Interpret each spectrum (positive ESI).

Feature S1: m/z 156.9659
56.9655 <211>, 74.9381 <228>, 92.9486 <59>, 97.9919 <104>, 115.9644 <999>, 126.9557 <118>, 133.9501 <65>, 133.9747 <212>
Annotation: Likely inorganic or metal-containing ion. Estimated probability 0.80. RT 5.9 min.

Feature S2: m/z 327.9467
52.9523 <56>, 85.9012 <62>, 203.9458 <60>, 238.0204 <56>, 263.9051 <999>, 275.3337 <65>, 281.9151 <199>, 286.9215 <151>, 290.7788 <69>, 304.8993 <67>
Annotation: Likely inorganic or metal-containing ion. Estimated probability 0.80. RT 6.2 min.

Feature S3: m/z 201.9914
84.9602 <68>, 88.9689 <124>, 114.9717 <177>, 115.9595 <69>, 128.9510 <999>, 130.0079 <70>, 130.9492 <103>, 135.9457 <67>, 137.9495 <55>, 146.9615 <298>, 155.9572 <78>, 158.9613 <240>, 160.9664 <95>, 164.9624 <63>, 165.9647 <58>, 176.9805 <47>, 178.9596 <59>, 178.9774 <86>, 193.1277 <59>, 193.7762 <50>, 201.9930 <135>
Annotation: Likely inorganic or metal-containing ion. Estimated probability 0.80. RT 6.6 min.

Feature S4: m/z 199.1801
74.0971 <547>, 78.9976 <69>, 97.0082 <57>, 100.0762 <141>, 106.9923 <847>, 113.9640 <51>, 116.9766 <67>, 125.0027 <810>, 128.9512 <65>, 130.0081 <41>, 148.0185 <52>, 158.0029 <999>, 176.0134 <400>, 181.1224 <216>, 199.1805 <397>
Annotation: Best ion formula, uncertain: C11H23N2O+. Much of the strong signal is not assigned to this ion. RT 9.1 min.

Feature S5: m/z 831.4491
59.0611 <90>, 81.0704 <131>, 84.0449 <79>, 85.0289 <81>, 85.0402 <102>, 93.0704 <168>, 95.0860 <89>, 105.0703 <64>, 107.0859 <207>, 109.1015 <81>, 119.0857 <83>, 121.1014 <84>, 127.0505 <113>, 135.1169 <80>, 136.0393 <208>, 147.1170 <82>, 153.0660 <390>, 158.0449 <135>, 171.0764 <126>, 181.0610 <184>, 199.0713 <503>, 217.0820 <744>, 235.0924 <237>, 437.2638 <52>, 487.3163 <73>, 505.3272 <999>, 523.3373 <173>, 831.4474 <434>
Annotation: By mass alone: 171.0764 C7H11N2O3+, 147.1170 C11H15+, 135.1169 C10H15+, 127.0505 C5H7N2O2+, 121.1014 C9H13+, 119.0857 C9H11+, 109.1015 C8H13+, 107.0859 C8H11+, 105.0703 C8H9+, 95.0860 C7H11+, 93.0704 C7H9+, 85.0402 C3H5N2O+, 85.0289 C4H5O2+, 84.0449 C4H6NO+, 81.0704 C6H9+, 59.0611 C2H7N2+. No formula scored well. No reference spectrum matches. RT 9.2 min.

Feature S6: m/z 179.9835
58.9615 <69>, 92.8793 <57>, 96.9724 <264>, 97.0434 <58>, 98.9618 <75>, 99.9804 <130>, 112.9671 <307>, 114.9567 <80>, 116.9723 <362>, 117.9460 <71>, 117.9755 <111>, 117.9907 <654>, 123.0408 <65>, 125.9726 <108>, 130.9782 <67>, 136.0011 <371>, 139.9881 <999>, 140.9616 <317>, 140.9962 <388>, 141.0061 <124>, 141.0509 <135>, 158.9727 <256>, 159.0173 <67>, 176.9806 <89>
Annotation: Likely inorganic or metal-containing ion. Estimated probability 0.80. RT 10.2 min.

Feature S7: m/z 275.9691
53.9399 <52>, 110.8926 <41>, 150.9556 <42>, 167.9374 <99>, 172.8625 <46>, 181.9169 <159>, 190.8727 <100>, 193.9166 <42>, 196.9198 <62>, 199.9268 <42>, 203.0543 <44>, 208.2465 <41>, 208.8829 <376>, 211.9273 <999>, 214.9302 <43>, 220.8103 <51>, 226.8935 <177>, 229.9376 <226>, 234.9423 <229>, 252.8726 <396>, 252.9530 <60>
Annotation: Likely inorganic or metal-containing ion. Estimated probability 0.80. RT 10.3 min.

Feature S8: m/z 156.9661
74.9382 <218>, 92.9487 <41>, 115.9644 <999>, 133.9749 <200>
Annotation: Likely inorganic or metal-containing ion. Estimated probability 0.80. RT 10.3 min.

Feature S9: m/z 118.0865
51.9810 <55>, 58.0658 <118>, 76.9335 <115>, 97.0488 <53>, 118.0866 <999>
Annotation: Best ion formula, uncertain: C5H12NO2+. RT 10.4 min.

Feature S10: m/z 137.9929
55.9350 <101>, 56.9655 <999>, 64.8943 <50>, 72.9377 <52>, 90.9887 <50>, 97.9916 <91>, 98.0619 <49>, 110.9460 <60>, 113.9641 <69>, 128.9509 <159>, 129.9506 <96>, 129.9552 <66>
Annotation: Likely inorganic or metal-containing ion. Estimated probability 0.65. RT 10.4 min.

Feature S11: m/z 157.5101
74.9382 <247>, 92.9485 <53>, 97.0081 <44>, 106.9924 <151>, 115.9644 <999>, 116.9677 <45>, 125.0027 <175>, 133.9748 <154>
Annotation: Likely inorganic or metal-containing ion. Estimated probability 0.80. RT 10.6 min.

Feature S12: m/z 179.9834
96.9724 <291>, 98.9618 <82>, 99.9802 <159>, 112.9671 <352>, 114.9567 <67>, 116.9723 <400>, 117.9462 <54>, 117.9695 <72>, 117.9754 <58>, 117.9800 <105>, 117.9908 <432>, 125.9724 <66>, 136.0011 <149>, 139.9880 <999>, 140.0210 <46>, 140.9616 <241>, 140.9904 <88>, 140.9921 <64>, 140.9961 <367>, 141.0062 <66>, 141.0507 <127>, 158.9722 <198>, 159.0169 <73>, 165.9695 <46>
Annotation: Likely inorganic or metal-containing ion. Estimated probability 0.80. RT 11.3 min.

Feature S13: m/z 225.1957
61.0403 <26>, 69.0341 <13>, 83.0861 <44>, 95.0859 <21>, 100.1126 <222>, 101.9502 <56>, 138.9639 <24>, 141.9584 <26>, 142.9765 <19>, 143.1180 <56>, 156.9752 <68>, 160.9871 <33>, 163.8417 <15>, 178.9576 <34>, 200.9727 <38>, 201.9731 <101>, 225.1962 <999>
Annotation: Composition C13H25N2O+; not identified further. This scan alone may not settle the call. RT 12.1 min.

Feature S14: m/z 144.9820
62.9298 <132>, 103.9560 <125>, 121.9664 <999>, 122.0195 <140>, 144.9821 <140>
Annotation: Likely inorganic or metal-containing ion. Estimated probability 0.80. RT 12.3 min.

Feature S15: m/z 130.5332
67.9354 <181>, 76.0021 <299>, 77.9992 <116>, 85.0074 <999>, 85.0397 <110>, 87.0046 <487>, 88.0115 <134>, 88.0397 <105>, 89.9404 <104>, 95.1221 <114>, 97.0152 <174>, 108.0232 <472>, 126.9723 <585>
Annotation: No formula scored well. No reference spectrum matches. RT 13.8 min.

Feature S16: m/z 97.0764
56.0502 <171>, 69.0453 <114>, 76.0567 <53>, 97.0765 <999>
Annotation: Best ion formula, uncertain: C5H9N2+. Estimated probability 0.73. RT 14.2 min.
Peak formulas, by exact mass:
  56.0502 C3H6N+ (C2H3N lost)
  69.0453 C3H5N2+ (C2H4 lost)
  97.0765 precursor

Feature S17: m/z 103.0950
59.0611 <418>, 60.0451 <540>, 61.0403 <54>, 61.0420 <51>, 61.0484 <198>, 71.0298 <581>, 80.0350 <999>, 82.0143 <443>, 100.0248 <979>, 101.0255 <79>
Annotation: No formula scored well. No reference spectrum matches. RT 14.9 min.

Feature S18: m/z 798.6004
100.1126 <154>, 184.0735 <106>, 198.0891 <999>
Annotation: Best ion formula, uncertain: C45H85NO8P+. RT 16.4 min.
Peak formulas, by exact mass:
  100.1126 C6H14N+
  184.0735 C5H15NO4P+
  198.0891 C6H17NO4P+

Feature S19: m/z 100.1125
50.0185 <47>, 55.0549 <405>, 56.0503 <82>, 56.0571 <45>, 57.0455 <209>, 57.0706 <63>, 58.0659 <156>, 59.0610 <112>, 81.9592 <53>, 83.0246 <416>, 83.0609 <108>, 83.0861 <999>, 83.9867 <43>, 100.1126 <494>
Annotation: Ion C6H14N+, likely [M+H]+ of C6H13N; structure open. Estimated probability 0.85. RT 16.5 min.
Candidates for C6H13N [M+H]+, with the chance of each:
  Cyclohexylamine, NC1CCCCC1 (0.25)
  other (0.75)
Peak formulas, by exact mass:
  55.0549 C4H7+ (C2H7N lost)
  56.0503 C3H6N+ (C3H8 lost)
  57.0706 C4H9+ (C2H5N lost)
  58.0659 C3H8N+ (C3H6 lost)
  83.0861 C6H11+ (NH3 lost)
  100.1126 precursor

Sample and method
Instrument: Q Exactive
Method: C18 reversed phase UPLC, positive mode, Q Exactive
Run type: blank
Title: Massive Cotton pos gutcontent faeces
Repository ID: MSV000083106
